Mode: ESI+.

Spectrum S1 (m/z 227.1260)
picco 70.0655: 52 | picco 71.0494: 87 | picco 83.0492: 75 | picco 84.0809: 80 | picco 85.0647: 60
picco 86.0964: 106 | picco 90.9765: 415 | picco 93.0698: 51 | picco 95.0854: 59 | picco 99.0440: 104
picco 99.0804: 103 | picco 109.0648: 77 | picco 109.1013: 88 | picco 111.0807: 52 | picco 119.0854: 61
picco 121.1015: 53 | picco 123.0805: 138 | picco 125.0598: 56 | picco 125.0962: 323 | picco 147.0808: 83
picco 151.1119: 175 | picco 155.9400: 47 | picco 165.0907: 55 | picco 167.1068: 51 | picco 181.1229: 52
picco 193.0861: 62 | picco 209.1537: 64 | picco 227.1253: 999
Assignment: Fragments with one fitting formula: 167.1068 C10H15O2+, 151.1119 C10H15O+, 125.0962 C8H13O+, 125.0598 C7H9O2+, 123.0805 C8H11O+, 119.0854 C9H11+, 109.1013 C8H13+, 109.0648 C7H9O+, 99.0804 C6H11O+, 99.0440 C5H7O2+, 95.0854 C7H11+, 93.0698 C7H9+, 86.0964 C5H12N+, 85.0647 C5H9O+, 84.0809 C5H10N+, 83.0492 C5H7O+, 71.0494 C4H7O+, 70.0655 C4H8N+. Often a marker: 86.0964 (leucine or isoleucine immonium), 84.0809 (lysine or pipecolate immonium); isomers are possible. Observed at 115 s.

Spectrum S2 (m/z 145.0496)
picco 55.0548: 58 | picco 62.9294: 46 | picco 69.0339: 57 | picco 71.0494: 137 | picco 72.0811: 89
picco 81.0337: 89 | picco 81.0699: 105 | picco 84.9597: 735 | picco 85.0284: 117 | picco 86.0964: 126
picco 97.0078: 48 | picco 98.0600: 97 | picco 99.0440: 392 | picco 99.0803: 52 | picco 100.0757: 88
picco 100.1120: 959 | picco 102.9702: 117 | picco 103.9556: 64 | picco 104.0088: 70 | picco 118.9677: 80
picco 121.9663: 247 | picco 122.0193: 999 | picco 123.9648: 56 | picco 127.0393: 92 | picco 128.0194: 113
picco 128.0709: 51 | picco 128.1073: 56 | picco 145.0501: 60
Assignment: Precursor loses CH2O2 to 99.0440, C2H4O2 to 85.0284, C2H2O3 to 71.0494. Fragments with one fitting formula: 127.0393 C6H7O3+, 99.0440 C5H7O2+, 85.0284 C4H5O2+, 81.0337 C5H5O+, 71.0494 C4H7O+, 69.0339 C4H5O+, 55.0548 C4H7+. Observed at 106 s.

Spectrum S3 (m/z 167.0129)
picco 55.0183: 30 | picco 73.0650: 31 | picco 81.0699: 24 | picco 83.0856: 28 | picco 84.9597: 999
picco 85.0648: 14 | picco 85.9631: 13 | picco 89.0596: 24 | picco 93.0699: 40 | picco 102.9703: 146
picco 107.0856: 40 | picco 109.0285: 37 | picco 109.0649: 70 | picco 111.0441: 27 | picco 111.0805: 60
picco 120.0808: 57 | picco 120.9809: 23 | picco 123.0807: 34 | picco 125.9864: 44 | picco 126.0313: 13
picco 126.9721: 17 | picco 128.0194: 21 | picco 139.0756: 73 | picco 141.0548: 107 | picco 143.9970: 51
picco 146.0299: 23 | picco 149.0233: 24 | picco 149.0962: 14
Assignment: Likely calcium adduct ion: CaC5H7N2O2+. This scan alone may not settle the call. Confidence 0.84. Observed at 119 s.

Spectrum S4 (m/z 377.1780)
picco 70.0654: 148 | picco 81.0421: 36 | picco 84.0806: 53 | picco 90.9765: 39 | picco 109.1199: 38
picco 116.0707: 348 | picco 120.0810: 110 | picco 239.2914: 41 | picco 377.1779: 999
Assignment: Fragments with one fitting formula: 120.0810 C8H10N+, 116.0707 C5H10NO2+, 84.0806 C5H10N+, 70.0654 C4H8N+. Often a marker: 120.0810 (phenylalanine immonium), 84.0806 (lysine or pipecolate immonium), 70.0654 (proline immonium); isomers are possible. Observed at 118 s.

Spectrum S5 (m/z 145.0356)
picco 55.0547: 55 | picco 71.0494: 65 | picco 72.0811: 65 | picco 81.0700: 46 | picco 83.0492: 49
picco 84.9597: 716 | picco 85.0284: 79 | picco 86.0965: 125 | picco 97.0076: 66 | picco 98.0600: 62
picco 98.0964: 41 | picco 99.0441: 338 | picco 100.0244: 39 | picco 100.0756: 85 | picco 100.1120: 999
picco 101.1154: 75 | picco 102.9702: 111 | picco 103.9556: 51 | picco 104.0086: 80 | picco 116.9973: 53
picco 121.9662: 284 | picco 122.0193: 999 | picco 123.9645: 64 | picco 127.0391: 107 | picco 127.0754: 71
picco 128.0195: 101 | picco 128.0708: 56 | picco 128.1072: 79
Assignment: Fragments with one fitting formula: 99.0441 C5H7O2+, 85.0284 C4H5O2+, 71.0494 C4H7O+. Observed at 113 s.

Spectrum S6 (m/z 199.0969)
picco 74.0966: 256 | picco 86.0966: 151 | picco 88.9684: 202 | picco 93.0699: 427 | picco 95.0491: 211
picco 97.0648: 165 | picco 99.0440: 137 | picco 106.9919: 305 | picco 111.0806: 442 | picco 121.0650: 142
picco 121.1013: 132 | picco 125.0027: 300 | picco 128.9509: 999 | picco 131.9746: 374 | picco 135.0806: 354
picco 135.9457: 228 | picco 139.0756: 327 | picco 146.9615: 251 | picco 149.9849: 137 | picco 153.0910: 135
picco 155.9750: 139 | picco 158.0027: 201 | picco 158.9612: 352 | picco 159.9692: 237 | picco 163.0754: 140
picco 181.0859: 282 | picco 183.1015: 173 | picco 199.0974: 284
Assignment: Precursor loses H2O to 181.0859, 2 H2O to 163.0754, C2H4O2 to 139.0756, CH2O2 + H2O to 135.0806. Fragments with one fitting formula: 139.0756 C8H11O2+, 135.0806 C9H11O+, 121.1013 C9H13+, 121.0650 C8H9O+, 111.0806 C7H11O+, 99.0440 C5H7O2+, 97.0648 C6H9O+, 95.0491 C6H7O+, 93.0699 C7H9+. Observed at 121 s.

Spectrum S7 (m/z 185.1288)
picco 55.0547: 124 <C4H7+ loss of C5H10N2O2> | picco 55.9348: 26 | picco 60.0448: 21 | picco 81.0700: 24 | picco 83.0856: 288 <C6H11+ loss of C3H6N2O2>
picco 84.9598: 52 | picco 85.0285: 19 | picco 95.0855: 19 | picco 105.9348: 20 | picco 107.0856: 17
picco 109.0649: 61 <C7H9O+ loss of C2H8N2O> | picco 111.0442: 35 | picco 113.9639: 16 | picco 114.9563: 37 | picco 115.9646: 23
picco 116.9721: 22 | picco 117.9798: 47 | picco 123.0807: 37 | picco 126.0915: 999 <C7H12NO+ loss of C2H5NO> | picco 127.0949: 74
picco 128.9509: 27 | picco 151.0755: 61 | picco 155.0340: 39 | picco 163.9402: 41 | picco 167.0700: 16
picco 168.1019: 54 <C9H14NO2+ loss of NH3> | picco 169.0859: 38 | picco 185.1287: 285 <C9H17N2O2+ precursor>
Assignment: C9H17N2O2+; most likely C9H16N2O2 as [M+H]+. No structure assigned. Confidence 0.74. Observed at 115 s.

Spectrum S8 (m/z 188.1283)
picco 55.0547: 69 <C4H7+ loss of C5H11NO3> | picco 69.0702: 28 | picco 71.0858: 193 <C5H11+ loss of C4H7NO3> | picco 72.0892: 16 | picco 74.0239: 999 <C2H4NO2+ loss of C7H14O>
picco 79.0545: 13 | picco 81.0700: 25 | picco 86.0965: 25 | picco 97.1012: 167 <C7H13+ loss of C2H5NO3> | picco 99.0805: 284 <C6H11O+ loss of C3H7NO2>
picco 100.0757: 156 <C5H10NO+ loss of C4H8O2> | picco 101.0791: 14 | picco 105.0702: 13 | picco 107.0855: 13 | picco 109.0650: 12
picco 111.0806: 30 | picco 115.1119: 446 <C7H15O+ loss of C2H3NO2> | picco 116.1152: 36 | picco 123.0807: 22 | picco 125.0963: 22
picco 130.0500: 14 | picco 142.1229: 357 <C8H16NO+ loss of CH2O2> | picco 143.1263: 32 | picco 153.0911: 15 | picco 155.0338: 22
picco 170.0605: 21 | picco 171.1017: 17 | picco 188.1281: 65 <C9H18NO3+ precursor>
Assignment: [M+H]+ of C9H17NO3; best candidate, uncertain: 2-amino-4-oxononanoic acid, CCCCCC(=O)CC(N)C(=O)O. Confidence 0.70. Observed at 114 s.
Possible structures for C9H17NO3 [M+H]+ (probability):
- 2-amino-4-oxononanoic acid, CCCCCC(=O)CC(N)C(=O)O (70%)
- something else (30%)

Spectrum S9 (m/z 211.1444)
picco 67.0546: 80 <C5H7+ loss of C6H12N2O2> | picco 84.0808: 250 <C5H10N+ loss of C6H9NO2> | picco 86.0965: 95 <C5H12N+ loss of C6H7NO2> | picco 87.0443: 64 <C4H7O2+ loss of C7H12N2> | picco 88.0758: 157 <C4H10NO+ loss of C7H9NO>
picco 89.0598: 111 | picco 93.0699: 118 <C7H9+ loss of C4H10N2O2> | picco 95.0491: 83 <C6H7O+ loss of C5H12N2O> | picco 105.0335: 244 <C7H5O+ loss of C4H14N2O> | picco 107.0855: 86 <C8H11+ loss of C3H8N2O2>
picco 109.0651: 80 <C7H9O+ loss of C4H10N2O> | picco 125.0961: 79 <C8H13O+ loss of C3H6N2O> | picco 130.0866: 89 <C6H12NO2+ loss of C5H7N> | picco 135.0807: 92 <C9H11O+ loss of C2H8N2O> | picco 147.0802: 65 <C10H11O+ loss of CH8N2O>
picco 148.1122: 233 <C10H14N+ loss of CH5NO2> | picco 149.0599: 529 | picco 149.0963: 80 <C10H13O+ loss of CH6N2O> | picco 150.0632: 60 | picco 151.0753: 60 <C9H11O2+ loss of C2H8N2>
picco 153.0911: 192 <C9H13O2+ loss of C2H6N2> | picco 155.0705: 88 | picco 167.0702: 163 | picco 177.0909: 65 | picco 193.1340: 361 <C11H17N2O+ loss of H2O>
picco 193.9302: 77 | picco 195.1020: 131 | picco 211.1444: 999 <C11H19N2O2+ precursor>
Assignment: Best ion formula, uncertain: C11H19N2O2+. Confidence 0.57. Observed at 116 s.

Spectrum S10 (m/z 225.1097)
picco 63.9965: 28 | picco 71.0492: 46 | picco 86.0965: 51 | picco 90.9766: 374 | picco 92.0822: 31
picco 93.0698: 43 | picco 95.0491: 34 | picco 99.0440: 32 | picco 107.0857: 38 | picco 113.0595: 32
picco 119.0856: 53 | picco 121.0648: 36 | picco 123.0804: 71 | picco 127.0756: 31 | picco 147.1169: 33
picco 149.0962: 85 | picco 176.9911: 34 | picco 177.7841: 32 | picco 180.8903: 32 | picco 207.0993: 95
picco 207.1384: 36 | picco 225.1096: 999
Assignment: Precursor loses H2O to 207.0993. Fragments with one fitting formula: 127.0756 C7H11O2+, 113.0595 C6H9O2+, 99.0440 C5H7O2+, 86.0965 C5H12N+, 71.0492 C4H7O+. Observed at 105 s.

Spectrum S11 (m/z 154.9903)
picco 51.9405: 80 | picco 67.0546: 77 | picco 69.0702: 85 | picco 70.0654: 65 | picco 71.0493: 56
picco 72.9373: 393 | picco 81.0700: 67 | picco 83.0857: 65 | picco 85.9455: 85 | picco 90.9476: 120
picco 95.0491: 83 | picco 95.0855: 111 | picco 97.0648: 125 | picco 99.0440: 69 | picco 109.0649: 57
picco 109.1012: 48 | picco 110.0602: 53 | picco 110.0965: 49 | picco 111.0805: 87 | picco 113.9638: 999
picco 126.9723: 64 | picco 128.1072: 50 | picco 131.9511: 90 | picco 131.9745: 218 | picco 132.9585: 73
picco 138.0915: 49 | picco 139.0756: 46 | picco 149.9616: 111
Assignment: Likely iron adduct ion: FeC4H7N2O+. Confidence 0.89. Observed at 108 s.

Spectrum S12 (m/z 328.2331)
picco 70.0654: 91 | picco 86.0964: 149 | picco 89.0597: 999 <C4H9O2+> | picco 90.0633: 69 | picco 108.1218: 60
picco 116.0707: 165 | picco 116.8627: 69 | picco 133.0861: 492 <C6H13O3+ loss of C8H21NO4> | picco 143.1071: 65 <C8H15O2+ loss of C6H19NO5> | picco 177.1122: 136 <C8H17O4+ loss of C6H17NO3>
picco 187.1441: 82 | picco 208.8257: 57 | picco 210.7655: 52 | picco 220.9751: 59 | picco 239.1483: 81 <C10H23O6+ loss of C4H11NO>
picco 264.8727: 135 | picco 283.1752: 881 <C12H27O7+ loss of C2H7N> | picco 284.1787: 173 | picco 310.0127: 92 | picco 328.2328: 104 <C14H34NO7+ precursor>
Assignment: [M+NH4]+ of C14H30O7; best candidate, uncertain: CCOCCOCCOCCOCCOCCOCCO. Confidence 0.59. Observed at 111 s.
Possible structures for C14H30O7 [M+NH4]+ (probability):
- CCOCCOCCOCCOCCOCCOCCO (59%)
- something else (41%)

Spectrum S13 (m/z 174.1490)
picco 55.0547: 39 | picco 57.0703: 47 <C4H9+ loss of C5H11NO2> | picco 69.0701: 234 <C5H9+ loss of C4H11NO2> | picco 71.0494: 54 <C4H7O+ loss of C5H13NO> | picco 81.0698: 48 <C6H9+ loss of C3H11NO2>
picco 86.0965: 201 <C5H12N+ loss of C4H8O2> | picco 87.0440: 36 | picco 87.0804: 69 <C5H11O+ loss of C4H9NO> | picco 90.0549: 86 <C3H8NO2+ loss of C6H12> | picco 93.0698: 86 <C7H9+ loss of C2H11NO2>
picco 95.0855: 72 <C7H11+ loss of C2H9NO2> | picco 97.0648: 98 <C6H9O+ loss of C3H11NO> | picco 97.1012: 72 <C7H13+ loss of C2H7NO2> | picco 100.0756: 36 | picco 100.1121: 66 <C6H14N+ loss of C3H6O2>
picco 104.1070: 351 <C5H14NO+ loss of C4H6O> | picco 106.9919: 77 | picco 121.1014: 66 <C9H13+ loss of 2 H2O + NH3> | picco 125.0027: 165 | picco 128.1435: 40 <C8H18N+ loss of CH2O2>
picco 139.0755: 43 | picco 139.1119: 46 <C9H15O+ loss of H2O + NH3> | picco 156.1019: 599 | picco 156.1382: 999 <C9H18NO+ loss of H2O> | picco 157.1053: 57
picco 157.1416: 124 | picco 158.0030: 51 | picco 174.1489: 449 <C9H20NO2+ precursor>
Assignment: [M+H]+ of C9H19NO2; best candidate, uncertain: 9-aminononanoic acid, NCCCCCCCCC(=O)O. Confidence 0.61. Observed at 120 s.
Possible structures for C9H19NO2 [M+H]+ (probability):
- 9-aminononanoic acid, NCCCCCCCCC(=O)O (61%)
- something else (39%)

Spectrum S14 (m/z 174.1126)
picco 69.0702: 90 <C5H9+ loss of C3H7NO3> | picco 71.0494: 40 <C4H7O+ loss of C4H9NO2> | picco 72.0810: 47 <C4H10N+ loss of C4H6O3> | picco 83.0857: 43 <C6H11+ loss of C2H5NO3> | picco 86.0965: 88 <C5H12N+ loss of C3H4O3>
picco 87.0442: 52 <C4H7O2+ loss of C4H9NO> | picco 90.0549: 37 | picco 93.0699: 38 | picco 95.0856: 64 <C7H11+ loss of CH5NO3> | picco 97.0076: 74
picco 97.0648: 97 <C6H9O+ loss of C2H7NO2> | picco 100.0757: 37 | picco 100.1121: 155 <C6H14N+ loss of C2H2O3> | picco 104.1070: 75 <C5H14NO+ loss of C3H2O2> | picco 106.9921: 154
picco 111.0806: 64 <C7H11O+ loss of CH5NO2> | picco 125.0027: 348 | picco 126.0917: 40 | picco 128.1072: 54 <C7H14NO+ loss of CH2O2> | picco 128.1436: 92
picco 138.0917: 71 <C8H12NO+ loss of 2 H2O> | picco 139.0759: 103 <C8H11O2+ loss of H2O + NH3> | picco 151.9377: 38 | picco 156.1020: 999 <C8H14NO2+ loss of H2O> | picco 156.1385: 49
picco 157.1050: 107 | picco 158.0027: 126 | picco 174.1126: 141 <C8H16NO3+ precursor>
Assignment: C8H16NO3+; most likely C8H15NO3 as [M+H]+. No structure assigned. Confidence 0.78. Observed at 114 s.

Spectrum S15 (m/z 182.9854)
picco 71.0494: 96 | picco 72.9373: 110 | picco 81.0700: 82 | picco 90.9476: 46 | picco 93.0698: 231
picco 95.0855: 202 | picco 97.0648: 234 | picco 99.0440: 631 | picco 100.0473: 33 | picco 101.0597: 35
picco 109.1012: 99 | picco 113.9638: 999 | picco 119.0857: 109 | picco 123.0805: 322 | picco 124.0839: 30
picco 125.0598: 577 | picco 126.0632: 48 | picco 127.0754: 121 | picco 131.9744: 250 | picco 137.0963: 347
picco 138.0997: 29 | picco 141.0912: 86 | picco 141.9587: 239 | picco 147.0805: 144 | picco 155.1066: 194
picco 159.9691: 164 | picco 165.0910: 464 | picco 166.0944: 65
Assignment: Likely iron adduct ion: FeC5H7N2O2+. Confidence 0.93. Observed at 104 s.

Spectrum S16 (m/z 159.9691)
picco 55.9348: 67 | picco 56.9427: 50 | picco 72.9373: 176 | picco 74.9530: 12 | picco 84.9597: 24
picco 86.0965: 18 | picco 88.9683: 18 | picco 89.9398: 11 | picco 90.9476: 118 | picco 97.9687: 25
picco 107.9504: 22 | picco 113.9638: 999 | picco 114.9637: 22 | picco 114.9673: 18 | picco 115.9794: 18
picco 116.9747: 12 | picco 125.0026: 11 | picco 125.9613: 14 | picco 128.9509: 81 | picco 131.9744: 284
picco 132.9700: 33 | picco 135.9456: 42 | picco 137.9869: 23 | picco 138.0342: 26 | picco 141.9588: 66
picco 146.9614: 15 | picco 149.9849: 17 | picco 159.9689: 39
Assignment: Likely inorganic or metal-containing ion. Confidence 0.80. Observed at 109 s.

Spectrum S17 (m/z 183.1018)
picco 56.9426: 37 | picco 71.0494: 103 <C4H7O+ loss of C6H8O2> | picco 72.9373: 127 | picco 81.0700: 90 <C6H9+ loss of C4H6O3> | picco 90.9476: 56
picco 93.0698: 233 <C7H9+ loss of C3H6O3> | picco 95.0855: 218 <C7H11+ loss of C3H4O3> | picco 97.0648: 263 <C6H9O+ loss of C4H6O2> | picco 99.0440: 666 <C5H7O2+ loss of C5H8O> | picco 109.0649: 39
picco 109.1012: 93 <C8H13+ loss of C2H2O3> | picco 113.9638: 999 | picco 119.0856: 123 <C9H11+ loss of CH2O2 + H2O> | picco 123.0805: 342 <C8H11O+ loss of C2H4O2> | picco 125.0598: 573 <C7H9O2+ loss of C3H6O>
picco 126.0632: 50 | picco 127.0755: 121 <C7H11O2+ loss of C3H4O> | picco 131.9744: 213 | picco 137.0963: 361 <C9H13O+ loss of CH2O2> | picco 138.0996: 39
picco 141.0912: 87 <C8H13O2+ loss of C2H2O> | picco 141.9587: 217 | picco 147.0805: 120 <C10H11O+ loss of 2 H2O> | picco 155.1066: 174 <C9H15O2+ loss of CO> | picco 159.9691: 125
picco 165.0910: 414 <C10H13O2+ loss of H2O> | picco 166.0944: 55 | picco 183.1017: 310 <C10H15O3+ precursor>
Assignment: C10H15O3+; most likely C10H14O3 as [M+H]+. No structure assigned. Confidence 0.85. Observed at 104 s.

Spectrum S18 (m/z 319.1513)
picco 68.0498: 97 <C4H6N+> | picco 70.0655: 55 <C4H8N+> | picco 72.0812: 121 <C4H10N+> | picco 84.0446: 123 <C4H6NO+> | picco 86.0965: 78 <C5H12N+>
picco 112.0395: 56 <C5H6NO2+> | picco 114.0553: 102 <C5H8NO2+> | picco 118.0863: 80 <C5H12NO2+> | picco 156.0658: 90 <C7H10NO3+ loss of C7H9N5> | picco 158.0447: 395
picco 158.0815: 70 <C7H12NO3+ loss of C7H7N5> | picco 159.0483: 76 | picco 159.1124: 170 <C7H15N2O2+ loss of C7H4N4O> | picco 173.1284: 87 | picco 186.0399: 186
picco 187.0437: 68 | picco 187.1087: 48 <C8H15N2O3+ loss of C6H4N4> | picco 188.0710: 111 <C11H10NO2+ loss of C3H9N5O> | picco 204.0504: 164 | picco 231.0769: 121 <C12H11N2O3+ loss of C2H8N4>
picco 233.1397: 60 <C12H17N4O+ loss of C2H2N2O2> | picco 259.1188: 192 <C13H15N4O2+ loss of CH4N2O> | picco 277.1294: 999 <C13H17N4O3+ loss of CH2N2> | picco 278.1329: 176 | picco 284.1143: 72 <C14H14N5O2+ loss of H2O + NH3>
picco 302.1245: 625 <C14H16N5O3+ loss of NH3> | picco 303.1282: 91 | picco 319.1518: 597 <C14H19N6O3+ precursor>
Assignment: Best ion formula, uncertain: C14H19N6O3+. This scan alone may not settle the call. Confidence 0.75. Observed at 120 s.

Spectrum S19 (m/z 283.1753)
picco 58.0477: 16 | picco 73.0286: 24 | picco 87.0441: 23 | picco 89.0597: 999 <C4H9O2+ (piece *CCOCCO)> | picco 90.0630: 47
picco 99.0441: 99 <C5H7O2+ loss of C7H20O5> | picco 117.0545: 42 <C5H9O3+ loss of C7H18O4> | picco 133.0861: 348 <C6H13O3+ (piece *CCOCCOCCO)> | picco 134.0894: 29 | picco 164.9206: 33
picco 170.1886: 17 | picco 177.1125: 35 | picco 265.1425: 35 | picco 283.1750: 56 <C12H27O7+ precursor>
Assignment: Likely Hexaethylene glycol, OCCOCCOCCOCCOCCOCCO (C12H26O7, [M+H]+). Confidence 0.81. Observed at 110 s.
Possible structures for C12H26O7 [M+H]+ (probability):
- Hexaethylene glycol, OCCOCCOCCOCCOCCOCCO (81%)
- something else (19%)

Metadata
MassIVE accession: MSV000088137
